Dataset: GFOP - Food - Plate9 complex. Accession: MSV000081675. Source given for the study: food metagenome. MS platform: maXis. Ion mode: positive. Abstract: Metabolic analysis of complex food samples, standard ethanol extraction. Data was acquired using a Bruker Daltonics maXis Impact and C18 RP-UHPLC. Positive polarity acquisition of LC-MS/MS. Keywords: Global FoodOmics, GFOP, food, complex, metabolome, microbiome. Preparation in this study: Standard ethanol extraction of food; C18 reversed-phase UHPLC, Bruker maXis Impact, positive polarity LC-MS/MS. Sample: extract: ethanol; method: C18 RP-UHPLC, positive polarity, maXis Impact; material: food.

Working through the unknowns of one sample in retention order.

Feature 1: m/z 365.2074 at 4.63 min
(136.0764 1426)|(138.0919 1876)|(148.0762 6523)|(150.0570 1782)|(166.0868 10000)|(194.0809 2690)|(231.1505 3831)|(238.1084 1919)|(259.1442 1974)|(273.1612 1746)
Tentative composition C19H29N2O5+. Estimated probability 0.75.
Peak assignments: m/z 136.0764 C8H10NO+ | m/z 138.0919 C8H12NO+ | m/z 148.0762 C9H10NO+ | m/z 166.0868 C9H12NO2+ | m/z 231.1505 C14H19N2O+ | m/z 238.1084 C12H16NO4+ | m/z 273.1612 C16H21N2O2+

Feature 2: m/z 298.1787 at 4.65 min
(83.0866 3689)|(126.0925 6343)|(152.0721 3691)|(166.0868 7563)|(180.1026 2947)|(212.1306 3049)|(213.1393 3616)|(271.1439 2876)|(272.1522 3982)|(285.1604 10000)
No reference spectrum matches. No formula scored well. Fragments with one fitting formula: 152.0721 C8H10NO2+, 126.0925 C7H12NO+, 83.0866 C6H11+.

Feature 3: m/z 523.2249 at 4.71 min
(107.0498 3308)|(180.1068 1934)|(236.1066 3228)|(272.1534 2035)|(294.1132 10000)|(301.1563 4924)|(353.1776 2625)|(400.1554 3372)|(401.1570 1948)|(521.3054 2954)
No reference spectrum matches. No formula scored well.
